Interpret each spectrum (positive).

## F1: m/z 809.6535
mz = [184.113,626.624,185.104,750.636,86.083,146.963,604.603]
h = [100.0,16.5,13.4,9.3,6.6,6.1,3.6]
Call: Best ion formula, uncertain: C47H90N2O6P+. Another ion of the same compound would help confirm this. Elutes at 29.9 min.

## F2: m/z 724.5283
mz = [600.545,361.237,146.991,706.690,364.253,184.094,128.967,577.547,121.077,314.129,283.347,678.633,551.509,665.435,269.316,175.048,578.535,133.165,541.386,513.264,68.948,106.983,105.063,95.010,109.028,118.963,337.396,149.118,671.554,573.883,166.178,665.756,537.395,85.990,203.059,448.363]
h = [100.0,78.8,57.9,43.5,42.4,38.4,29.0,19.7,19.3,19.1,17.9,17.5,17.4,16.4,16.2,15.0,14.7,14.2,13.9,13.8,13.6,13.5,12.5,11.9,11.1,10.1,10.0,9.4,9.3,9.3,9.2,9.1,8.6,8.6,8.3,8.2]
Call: Main product ions: 361.237 C22H33O4+, 109.028 C6H5O2+. Best ion formula, uncertain: C41H75NO7P+. Elutes at 29.9 min.

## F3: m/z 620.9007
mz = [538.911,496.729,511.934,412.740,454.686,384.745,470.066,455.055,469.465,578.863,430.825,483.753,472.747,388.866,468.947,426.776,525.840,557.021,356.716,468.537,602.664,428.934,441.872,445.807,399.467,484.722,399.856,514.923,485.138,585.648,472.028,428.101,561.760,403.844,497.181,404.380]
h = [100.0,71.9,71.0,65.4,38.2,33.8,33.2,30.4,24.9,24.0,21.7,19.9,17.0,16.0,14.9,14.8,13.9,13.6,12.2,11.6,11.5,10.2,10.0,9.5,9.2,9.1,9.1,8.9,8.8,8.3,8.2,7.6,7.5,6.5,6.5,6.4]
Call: Reads as inorganic or metal-containing ion. Confidence 0.65. Elutes at 29.9 min.

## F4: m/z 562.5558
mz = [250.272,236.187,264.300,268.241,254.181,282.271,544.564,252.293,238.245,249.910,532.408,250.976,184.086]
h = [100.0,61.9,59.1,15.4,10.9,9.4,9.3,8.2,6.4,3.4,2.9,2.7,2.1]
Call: Best ion formula, uncertain: C37H72NO2+. Another ion of the same compound would help confirm this. Some main peaks are unassigned, so the spectrum may be mixed. Elutes at 29.9 min.

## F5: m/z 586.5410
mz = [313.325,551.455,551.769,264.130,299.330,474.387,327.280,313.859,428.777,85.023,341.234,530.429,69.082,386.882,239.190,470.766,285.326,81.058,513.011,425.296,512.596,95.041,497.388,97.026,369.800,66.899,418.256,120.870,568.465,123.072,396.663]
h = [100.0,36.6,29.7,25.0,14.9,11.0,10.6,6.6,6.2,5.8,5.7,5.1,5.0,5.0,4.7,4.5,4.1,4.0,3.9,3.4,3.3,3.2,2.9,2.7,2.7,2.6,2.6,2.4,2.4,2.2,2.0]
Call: Best ion formula, uncertain: C35H72NO5+. Some main peaks are unassigned, so the spectrum may be mixed. Elutes at 29.9 min.

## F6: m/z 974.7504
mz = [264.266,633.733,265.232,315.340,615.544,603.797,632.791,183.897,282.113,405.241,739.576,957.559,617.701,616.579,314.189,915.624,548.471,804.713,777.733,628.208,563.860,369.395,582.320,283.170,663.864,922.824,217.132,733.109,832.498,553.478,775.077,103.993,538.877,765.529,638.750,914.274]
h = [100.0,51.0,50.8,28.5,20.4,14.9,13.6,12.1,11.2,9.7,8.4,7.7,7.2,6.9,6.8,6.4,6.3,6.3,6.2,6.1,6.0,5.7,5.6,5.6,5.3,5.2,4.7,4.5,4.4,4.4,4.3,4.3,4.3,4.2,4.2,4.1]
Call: Main product ions: 405.241 C27H33O3+, 314.189 C23H24N+. Best ion formula, uncertain: C54H104NO13+. Elutes at 30.0 min.

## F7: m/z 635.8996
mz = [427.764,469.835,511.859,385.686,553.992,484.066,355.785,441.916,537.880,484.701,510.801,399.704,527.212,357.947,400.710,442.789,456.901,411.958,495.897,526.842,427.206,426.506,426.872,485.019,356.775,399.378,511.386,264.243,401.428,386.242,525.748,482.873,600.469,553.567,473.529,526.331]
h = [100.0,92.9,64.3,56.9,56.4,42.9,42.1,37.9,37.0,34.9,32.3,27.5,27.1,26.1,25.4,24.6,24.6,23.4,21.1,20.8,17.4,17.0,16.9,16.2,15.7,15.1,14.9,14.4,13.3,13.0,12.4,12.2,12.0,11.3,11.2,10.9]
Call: Reads as inorganic or metal-containing ion. Confidence 0.65. Elutes at 30.0 min.

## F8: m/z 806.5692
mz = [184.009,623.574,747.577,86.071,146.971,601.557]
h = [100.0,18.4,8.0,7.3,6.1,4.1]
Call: Best ion formula, uncertain: C46H81NO8P+. Elutes at 30.0 min.

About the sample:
Species: Homo sapiens
MS platform: Orbitrap Eclipse
Preparation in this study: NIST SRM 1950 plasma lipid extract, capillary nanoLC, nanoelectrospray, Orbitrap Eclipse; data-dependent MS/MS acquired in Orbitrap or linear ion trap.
Method: MS/MS in quadrupole linear ion trap
Material: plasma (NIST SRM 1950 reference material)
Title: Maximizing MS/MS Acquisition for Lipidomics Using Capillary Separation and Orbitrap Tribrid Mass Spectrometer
